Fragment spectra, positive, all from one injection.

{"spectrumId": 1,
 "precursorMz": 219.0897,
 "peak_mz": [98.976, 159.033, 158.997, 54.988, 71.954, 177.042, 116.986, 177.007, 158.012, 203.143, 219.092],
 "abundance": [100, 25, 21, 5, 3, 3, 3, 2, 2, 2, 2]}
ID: Likely metal adduct ion. Estimated probability 0.71. Eluted at 963 s.

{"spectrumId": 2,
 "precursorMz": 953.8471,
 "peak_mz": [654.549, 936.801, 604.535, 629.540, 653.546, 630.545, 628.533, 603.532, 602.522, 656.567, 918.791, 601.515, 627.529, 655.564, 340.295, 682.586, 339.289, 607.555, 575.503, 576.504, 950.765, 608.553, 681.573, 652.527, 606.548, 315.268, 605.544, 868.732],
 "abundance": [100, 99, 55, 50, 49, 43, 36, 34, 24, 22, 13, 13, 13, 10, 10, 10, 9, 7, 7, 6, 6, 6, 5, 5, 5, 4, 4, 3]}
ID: Ion formula probably C62H113O6+. Eluted at 633 s.

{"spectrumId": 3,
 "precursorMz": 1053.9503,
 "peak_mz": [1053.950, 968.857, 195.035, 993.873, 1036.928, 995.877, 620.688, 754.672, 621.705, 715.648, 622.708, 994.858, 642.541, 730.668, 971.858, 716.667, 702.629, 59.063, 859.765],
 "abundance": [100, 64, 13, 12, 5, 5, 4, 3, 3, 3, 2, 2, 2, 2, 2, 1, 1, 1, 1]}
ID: Ion formula probably C67H125N2O6+. Another ion of the same compound would help confirm this. Estimated probability 0.76. Eluted at 697 s.
Annotated peaks: 621.705: C42H89N2+ | 754.672: C49H88NO4+ | 968.857: C62H114NO6+ | 993.873: C64H115NO6+• | 995.877: C63H115N2O6+ | 1036.928: C67H122NO6+ | 1053.950: precursor

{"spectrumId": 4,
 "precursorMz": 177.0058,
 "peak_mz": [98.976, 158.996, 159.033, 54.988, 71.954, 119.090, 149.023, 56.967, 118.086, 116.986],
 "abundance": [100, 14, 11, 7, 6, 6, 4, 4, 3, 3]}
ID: Likely metal adduct ion. Estimated probability 0.59. Eluted at 1122 s.

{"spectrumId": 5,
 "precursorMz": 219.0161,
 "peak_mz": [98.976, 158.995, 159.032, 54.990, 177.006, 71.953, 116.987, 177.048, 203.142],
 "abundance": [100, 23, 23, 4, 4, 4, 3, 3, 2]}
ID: Likely metal adduct ion. Estimated probability 0.66. Eluted at 1081 s.

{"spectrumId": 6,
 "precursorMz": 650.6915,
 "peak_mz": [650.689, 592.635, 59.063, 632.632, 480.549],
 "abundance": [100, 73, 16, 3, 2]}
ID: Tentative formulas, best first: C42H88N3O+, score 0.09. Eluted at 581 s.

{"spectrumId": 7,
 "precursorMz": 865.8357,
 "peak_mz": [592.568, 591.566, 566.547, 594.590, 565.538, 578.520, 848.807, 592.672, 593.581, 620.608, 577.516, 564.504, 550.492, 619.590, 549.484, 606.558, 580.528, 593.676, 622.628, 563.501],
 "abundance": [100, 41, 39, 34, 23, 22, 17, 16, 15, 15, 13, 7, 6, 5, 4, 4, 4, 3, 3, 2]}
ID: Ion formula probably C55H110NO5+. What was isolated is the M+1 isotope of that ion. Estimated probability 0.58. Eluted at 675 s.

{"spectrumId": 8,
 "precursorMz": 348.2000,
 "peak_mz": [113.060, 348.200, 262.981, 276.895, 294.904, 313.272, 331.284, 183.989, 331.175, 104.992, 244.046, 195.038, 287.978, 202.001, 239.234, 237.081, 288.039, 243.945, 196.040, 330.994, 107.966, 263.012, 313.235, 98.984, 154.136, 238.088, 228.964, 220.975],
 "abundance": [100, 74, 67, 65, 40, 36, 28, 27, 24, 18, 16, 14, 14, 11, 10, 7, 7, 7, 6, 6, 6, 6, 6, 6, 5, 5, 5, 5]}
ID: Tentatively Tetraethylene glycol dimethacrylate, C=C(C)C(=O)OCCOCCOCCOCCOC(=O)C(=C)C or a related isomer (C16H26O7, [M+NH4]+). Eluted at 883 s.

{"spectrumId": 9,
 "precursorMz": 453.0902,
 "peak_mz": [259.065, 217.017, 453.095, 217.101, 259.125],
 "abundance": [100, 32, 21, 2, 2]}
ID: Tentative formulas, best first: C18H23NaO10P+, score 0.25. Eluted at 687 s.

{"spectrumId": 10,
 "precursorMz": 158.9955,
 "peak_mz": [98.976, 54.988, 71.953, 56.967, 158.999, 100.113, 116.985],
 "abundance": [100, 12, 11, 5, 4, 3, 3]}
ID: Likely inorganic or metal-containing ion. Estimated probability 0.80. Eluted at 1187 s.

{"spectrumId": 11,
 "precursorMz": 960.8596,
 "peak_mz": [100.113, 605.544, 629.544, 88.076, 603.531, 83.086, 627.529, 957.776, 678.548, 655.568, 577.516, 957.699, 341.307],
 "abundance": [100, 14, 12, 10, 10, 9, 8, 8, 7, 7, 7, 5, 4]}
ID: Small ions: 100.113 C6H14N+, 88.076 C4H10NO+, 83.086 C6H11+. Eluted at 648 s.

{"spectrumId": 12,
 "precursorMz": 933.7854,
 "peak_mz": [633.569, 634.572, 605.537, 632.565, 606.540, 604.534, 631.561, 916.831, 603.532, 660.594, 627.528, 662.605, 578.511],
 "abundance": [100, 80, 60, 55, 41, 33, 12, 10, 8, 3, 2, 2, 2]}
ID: Ion formula C59H106NaO6+; adduct and structure open. Another ion of the same compound would help confirm this. Eluted at 650 s.

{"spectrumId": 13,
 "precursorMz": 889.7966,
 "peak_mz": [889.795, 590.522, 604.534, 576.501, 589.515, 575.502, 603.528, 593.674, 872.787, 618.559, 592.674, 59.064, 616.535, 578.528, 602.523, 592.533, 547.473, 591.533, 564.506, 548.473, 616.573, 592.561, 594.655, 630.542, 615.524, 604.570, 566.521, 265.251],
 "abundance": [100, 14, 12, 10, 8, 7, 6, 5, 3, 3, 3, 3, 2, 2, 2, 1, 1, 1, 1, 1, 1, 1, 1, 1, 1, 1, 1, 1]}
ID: Ion formula probably C55H105N2O6+. Another ion of the same compound would help confirm this. Estimated probability 0.77. Eluted at 675 s.
Annotated peaks: 265.251: C18H33O+ | 547.473: C35H63O4+ | 576.501: C36H66NO4+ | 592.533: C37H70NO4+ | 592.674: C41H86N+ | 593.674: C40H85N2+ | 594.655: C40H84NO+ | 603.528: C34H71N2O6+ | 604.534: C38H70NO4+ | 604.570: C39H74NO3+ | 618.559: C40H74O4+• | 630.542: C40H72NO4+ | 889.795: precursor

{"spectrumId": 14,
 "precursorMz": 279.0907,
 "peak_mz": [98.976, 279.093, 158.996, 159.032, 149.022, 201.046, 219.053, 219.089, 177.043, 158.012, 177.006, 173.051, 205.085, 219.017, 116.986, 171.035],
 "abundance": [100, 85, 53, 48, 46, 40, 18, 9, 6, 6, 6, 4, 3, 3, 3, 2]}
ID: Likely metal adduct ion. Estimated probability 0.56. Eluted at 899 s.

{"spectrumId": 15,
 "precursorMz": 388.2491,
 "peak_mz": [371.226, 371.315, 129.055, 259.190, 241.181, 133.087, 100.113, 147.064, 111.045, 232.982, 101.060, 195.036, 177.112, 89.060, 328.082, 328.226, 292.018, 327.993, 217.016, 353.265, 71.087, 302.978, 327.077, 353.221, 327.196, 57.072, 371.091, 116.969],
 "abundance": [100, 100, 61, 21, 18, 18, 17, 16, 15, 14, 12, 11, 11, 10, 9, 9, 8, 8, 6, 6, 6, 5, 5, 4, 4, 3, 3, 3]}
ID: Small ions: 133.087 C6H13O3+, 111.045 C6H7O2+, 100.113 C6H14N+, 89.060 C4H9O2+. Eluted at 759 s.

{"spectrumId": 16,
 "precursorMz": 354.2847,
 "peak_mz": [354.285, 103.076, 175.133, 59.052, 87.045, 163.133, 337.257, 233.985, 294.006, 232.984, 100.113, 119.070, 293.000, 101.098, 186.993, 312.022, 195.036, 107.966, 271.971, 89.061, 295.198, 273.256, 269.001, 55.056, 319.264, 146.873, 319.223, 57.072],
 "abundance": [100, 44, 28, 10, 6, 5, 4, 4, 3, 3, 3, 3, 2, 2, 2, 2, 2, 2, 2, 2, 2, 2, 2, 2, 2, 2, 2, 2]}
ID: Ion C17H40NO6+, likely [M+NH4]+ of C17H36O6; structure open. Likely class: Organooxygen compounds. Estimated probability 0.82. Eluted at 926 s.
Candidates for C17H36O6 [M+NH4]+, with the chance of each: CCCCOCCOCCOCOCCOCCOCCCC (36%) | other (64%)
Annotated peaks: 87.045: C4H7O2+ | 89.061: C4H9O2+ | 103.076: C5H11O2+ | 119.070: C5H11O3+ | 163.133: C8H19O3+ | 175.133: C9H19O3+ | 337.257: C17H37O6+ | 354.285: precursor

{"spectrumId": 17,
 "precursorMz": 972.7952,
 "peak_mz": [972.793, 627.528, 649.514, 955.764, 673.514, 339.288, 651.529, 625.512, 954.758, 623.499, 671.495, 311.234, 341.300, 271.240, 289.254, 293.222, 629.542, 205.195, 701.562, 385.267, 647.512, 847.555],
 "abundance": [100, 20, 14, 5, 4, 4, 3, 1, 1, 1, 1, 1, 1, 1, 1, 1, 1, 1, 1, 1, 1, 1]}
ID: Ion formula C63H106NO6+; adduct and structure open. Eluted at 620 s.

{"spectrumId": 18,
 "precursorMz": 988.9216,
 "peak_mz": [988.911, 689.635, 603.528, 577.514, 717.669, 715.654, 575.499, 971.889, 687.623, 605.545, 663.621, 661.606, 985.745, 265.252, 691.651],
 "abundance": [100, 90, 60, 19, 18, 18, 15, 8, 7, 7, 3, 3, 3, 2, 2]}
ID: Ion formula C63H122NO6+; adduct and structure open. This scan alone may not settle the call. Eluted at 698 s.

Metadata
Organism or sample type: Homo sapiens
Sample: method: positive mode QTOF; material: cultured liver cells; strain: Huh-7
Project: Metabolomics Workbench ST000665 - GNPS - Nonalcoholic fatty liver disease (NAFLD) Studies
